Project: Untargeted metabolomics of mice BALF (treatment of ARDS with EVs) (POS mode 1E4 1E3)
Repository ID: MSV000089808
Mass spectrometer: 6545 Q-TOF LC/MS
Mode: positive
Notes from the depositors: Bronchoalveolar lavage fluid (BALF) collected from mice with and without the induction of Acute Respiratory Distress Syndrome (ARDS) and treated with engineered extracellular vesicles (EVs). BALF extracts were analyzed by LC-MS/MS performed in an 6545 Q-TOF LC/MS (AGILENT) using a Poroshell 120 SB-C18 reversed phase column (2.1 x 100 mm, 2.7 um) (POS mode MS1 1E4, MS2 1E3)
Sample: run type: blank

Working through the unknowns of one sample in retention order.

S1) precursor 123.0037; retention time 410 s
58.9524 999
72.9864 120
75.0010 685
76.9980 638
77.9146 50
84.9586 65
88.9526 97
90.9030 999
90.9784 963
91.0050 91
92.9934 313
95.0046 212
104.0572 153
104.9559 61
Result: Precursor loses CH2O to 92.9934, CH2O2 to 76.9980, CH4S to 75.0010. Formula: undetermined. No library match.

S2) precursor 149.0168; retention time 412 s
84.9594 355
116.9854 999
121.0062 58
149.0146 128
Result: Reads as inorganic or metal-containing ion.

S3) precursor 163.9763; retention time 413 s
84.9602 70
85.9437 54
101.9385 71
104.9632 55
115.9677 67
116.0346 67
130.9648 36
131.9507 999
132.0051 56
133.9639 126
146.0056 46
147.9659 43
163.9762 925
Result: Reads as inorganic or metal-containing ion.

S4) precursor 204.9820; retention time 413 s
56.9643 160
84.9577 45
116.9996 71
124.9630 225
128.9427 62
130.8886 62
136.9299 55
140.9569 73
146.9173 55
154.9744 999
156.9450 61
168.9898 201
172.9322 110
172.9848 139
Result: Reads as inorganic or metal-containing ion.

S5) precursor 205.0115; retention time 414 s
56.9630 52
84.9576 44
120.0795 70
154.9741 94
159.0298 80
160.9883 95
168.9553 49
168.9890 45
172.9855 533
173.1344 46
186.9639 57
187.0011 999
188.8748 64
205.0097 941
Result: Precursor loses H2O to 187.0011, CH4O to 172.9855. Ranked ion formulas (unconfirmed): C3H10O8P+ (40% of fragment height). If right, neutral C3H9O8P, [M+H]+. Assuming C3H10O8P+: main product ions: 187.0011 C3H8O7P+, 172.9855 C2H6O7P+, 168.9890 C3H6O6P+, 154.9741 C2H4O6P+. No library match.

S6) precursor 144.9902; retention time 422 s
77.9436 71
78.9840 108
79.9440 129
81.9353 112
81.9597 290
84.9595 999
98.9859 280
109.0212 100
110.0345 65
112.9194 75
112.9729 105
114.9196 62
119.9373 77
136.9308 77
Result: Reads as inorganic or metal-containing ion. A better scan would help confirm this.

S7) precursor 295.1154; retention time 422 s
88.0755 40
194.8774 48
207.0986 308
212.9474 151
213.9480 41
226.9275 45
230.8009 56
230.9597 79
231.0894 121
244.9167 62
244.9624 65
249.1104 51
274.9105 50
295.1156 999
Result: Precursor loses CH2O2 to 249.1104. Formula: undetermined. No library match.

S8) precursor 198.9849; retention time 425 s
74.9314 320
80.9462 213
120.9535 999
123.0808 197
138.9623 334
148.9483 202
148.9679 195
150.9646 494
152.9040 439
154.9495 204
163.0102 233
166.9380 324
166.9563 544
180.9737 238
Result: Precursor loses H2O to 180.9737, C2H4O2 to 138.9623. Formula: undetermined. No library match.

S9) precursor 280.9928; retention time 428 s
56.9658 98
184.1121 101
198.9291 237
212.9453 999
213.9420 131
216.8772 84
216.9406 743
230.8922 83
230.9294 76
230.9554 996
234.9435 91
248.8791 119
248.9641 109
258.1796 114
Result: Reads as inorganic or metal-containing ion.

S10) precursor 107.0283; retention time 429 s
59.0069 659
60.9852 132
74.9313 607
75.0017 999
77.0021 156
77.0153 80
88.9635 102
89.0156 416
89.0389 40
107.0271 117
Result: Precursor loses CH4O to 75.0017, C2H6O to 60.9852. Formula: undetermined. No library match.

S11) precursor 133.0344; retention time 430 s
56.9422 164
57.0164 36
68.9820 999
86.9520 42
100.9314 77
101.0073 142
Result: Likely magnesium adduct ion: MgC3H9O4+.

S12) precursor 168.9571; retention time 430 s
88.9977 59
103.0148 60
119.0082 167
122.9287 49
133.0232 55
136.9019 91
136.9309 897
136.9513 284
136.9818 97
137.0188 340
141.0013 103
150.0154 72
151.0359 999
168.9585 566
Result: Reads as inorganic or metal-containing ion. A better scan would help confirm this.

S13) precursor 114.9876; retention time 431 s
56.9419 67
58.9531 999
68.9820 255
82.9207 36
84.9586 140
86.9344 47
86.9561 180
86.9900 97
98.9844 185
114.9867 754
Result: Reads as inorganic or metal-containing ion.

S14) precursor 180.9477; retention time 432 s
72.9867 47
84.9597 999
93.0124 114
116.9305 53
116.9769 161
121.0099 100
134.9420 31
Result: Reads as inorganic or metal-containing ion.

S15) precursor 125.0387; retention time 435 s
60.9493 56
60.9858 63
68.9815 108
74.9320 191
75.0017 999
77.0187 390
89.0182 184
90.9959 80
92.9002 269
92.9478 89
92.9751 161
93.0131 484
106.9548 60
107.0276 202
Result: Likely aluminium adduct ion: AlC2H10O4+.

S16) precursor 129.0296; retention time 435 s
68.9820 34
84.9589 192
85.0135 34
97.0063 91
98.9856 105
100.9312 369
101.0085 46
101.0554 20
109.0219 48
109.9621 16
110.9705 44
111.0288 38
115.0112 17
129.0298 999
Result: Reads as inorganic or metal-containing ion.

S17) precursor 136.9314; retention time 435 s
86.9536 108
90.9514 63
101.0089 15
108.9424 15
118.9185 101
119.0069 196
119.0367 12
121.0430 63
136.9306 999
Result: Reads as inorganic or metal-containing ion.

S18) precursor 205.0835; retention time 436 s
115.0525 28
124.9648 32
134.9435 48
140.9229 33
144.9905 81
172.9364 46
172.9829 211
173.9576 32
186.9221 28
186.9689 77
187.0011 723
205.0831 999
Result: Reads as inorganic or metal-containing ion. A better scan would help confirm this.

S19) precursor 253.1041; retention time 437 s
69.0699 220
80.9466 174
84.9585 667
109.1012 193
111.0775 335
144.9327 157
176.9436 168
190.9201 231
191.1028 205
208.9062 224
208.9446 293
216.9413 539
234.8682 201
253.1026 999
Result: Formula: undetermined. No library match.

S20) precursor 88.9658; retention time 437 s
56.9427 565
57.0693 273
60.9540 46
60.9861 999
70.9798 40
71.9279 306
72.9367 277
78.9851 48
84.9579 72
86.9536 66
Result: Reads as inorganic or metal-containing ion.

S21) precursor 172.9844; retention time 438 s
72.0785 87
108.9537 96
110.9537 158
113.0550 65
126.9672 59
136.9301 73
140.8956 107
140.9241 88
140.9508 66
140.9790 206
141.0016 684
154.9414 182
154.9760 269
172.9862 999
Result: Reads as inorganic or metal-containing ion. A better scan would help confirm this.

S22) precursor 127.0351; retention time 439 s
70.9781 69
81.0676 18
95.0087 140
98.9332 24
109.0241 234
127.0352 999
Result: Likely magnesium adduct ion: MgC3H7N2O2+. A better scan would help confirm this.

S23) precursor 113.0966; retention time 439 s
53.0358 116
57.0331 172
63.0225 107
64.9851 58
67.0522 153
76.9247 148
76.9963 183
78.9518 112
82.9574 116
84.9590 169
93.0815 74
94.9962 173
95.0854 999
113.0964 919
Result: C7H13O+; most likely C7H12O as [M+H]+. No structure assigned.

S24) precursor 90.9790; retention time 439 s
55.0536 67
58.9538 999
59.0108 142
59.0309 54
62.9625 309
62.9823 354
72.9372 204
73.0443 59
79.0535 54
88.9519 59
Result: Reads as inorganic or metal-containing ion.

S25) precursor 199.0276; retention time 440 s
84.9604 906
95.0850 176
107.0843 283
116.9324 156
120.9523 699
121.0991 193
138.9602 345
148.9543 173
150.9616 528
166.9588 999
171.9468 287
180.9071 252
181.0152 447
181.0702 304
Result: Precursor loses H2O to 181.0152. Formula: undetermined. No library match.

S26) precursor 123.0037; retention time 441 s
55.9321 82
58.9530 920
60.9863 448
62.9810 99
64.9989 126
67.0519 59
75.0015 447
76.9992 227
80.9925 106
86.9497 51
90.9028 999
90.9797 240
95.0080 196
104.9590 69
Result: Precursor loses CO to 95.0080, C2H2O to 80.9925. Formula: undetermined. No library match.

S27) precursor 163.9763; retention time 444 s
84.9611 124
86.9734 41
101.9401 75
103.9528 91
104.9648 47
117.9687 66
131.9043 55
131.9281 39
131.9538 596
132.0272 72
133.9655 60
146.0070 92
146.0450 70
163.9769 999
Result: Reads as inorganic or metal-containing ion. A better scan would help confirm this.

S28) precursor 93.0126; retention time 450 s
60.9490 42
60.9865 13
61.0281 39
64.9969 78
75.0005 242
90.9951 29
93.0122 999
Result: Reads as inorganic or metal-containing ion. A better scan would help confirm this.

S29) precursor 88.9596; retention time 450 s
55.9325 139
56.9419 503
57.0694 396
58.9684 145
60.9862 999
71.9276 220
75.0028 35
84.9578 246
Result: Reads as inorganic or metal-containing ion.
